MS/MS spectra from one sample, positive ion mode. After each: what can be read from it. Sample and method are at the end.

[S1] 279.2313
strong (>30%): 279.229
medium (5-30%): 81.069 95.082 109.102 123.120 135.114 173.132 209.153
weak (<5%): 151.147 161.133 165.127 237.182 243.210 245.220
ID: Ion formula C18H31O2+; adduct and structure open. Eluted at 6.0 min.

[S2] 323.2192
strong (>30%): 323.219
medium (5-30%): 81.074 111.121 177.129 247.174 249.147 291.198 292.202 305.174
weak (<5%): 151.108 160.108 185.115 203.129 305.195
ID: Best ion formula, uncertain: C19H31O4+. This scan alone may not settle the call. Eluted at 6.1 min.

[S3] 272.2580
strong (>30%): 272.259 [C16H34NO2+ (precursor)]
medium (5-30%): 237.221 [C16H29O+ loss of H2O + NH3] 255.231 [C16H31O2+ loss of NH3]
weak (<5%): 95.086 [C7H11+ loss of C9H23NO2] 127.109 185.154 [C11H21O2+ loss of C5H13N] 211.204 [C14H27O+ loss of C2H7NO] 217.196 219.210 [C16H27+ loss of 2 H2O + NH3] 225.225 235.204 238.228 254.247 [C16H32NO+ loss of H2O] 256.236
ID: Likely formula C16H33NO2 ([M+H]+, ion C16H34NO2+). This scan alone may not settle the call. Eluted at 6.1 min.
Candidates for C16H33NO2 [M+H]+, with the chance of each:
  Myristoyl Ethanolamide, CCCCCCCCCCCCCC(=O)NCCO, p=0.13
  none of these, p=0.87

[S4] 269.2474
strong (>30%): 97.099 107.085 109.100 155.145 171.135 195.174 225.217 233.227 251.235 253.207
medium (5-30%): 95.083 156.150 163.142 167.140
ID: Neutral losses: 2 H2O to 233.227. Formula: undetermined. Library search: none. Eluted at 6.1 min.

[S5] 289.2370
strong (>30%): 95.086 [C7H11+ loss of C9H22O4] 179.180 [C13H23+ loss of C3H10O4] 197.190 [C13H25O+ loss of C3H8O3] 271.227 [C16H31O3+ loss of H2O]
medium (5-30%): 81.071 83.084 [C6H11+] 97.101 [C7H13+ loss of C9H20O4] 109.099 123.117 [C9H15+ loss of C7H18O4] 198.197 215.201 [C13H27O2+ loss of C3H6O2] 255.231 272.230 289.240
ID: A weak lead: MG 13:0, C16H32O4, [M+H]+. Eluted at 6.1 min.

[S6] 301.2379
strong (>30%): 191.178 [C14H23+ loss of C3H10O4] 209.189 [C14H25O+ loss of C3H8O3] 283.229 301.237 [C17H33O4+ (precursor)]
medium (5-30%): 83.085 [C6H11+] 107.082 109.099 121.101 [C9H13+ loss of C8H20O4] 135.118 [C10H15+ loss of C7H18O4] 179.138 183.103 210.191 227.200 [C14H27O2+ loss of C3H6O2] 228.205
ID: Ion formula C17H33O4+; adduct and structure open. This scan alone may not settle the call. Eluted at 6.1 min.

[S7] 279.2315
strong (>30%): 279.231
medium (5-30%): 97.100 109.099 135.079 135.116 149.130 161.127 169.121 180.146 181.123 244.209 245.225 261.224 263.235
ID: Ion formula C18H31O2+; adduct and structure open. Eluted at 6.1 min.

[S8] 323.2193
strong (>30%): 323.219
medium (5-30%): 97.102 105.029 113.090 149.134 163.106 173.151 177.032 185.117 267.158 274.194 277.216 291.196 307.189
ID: Best ion formula, uncertain: C19H31O4+. This scan alone may not settle the call. Eluted at 6.1 min.

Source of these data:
Organism or sample type: Homo sapiens
MS platform: maXis
Preparation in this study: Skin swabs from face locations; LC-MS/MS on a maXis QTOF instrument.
Time: day 1, 8 hours after first use
Treatment: Colgate facial cleanser
Material: facial skin swab
Dataset: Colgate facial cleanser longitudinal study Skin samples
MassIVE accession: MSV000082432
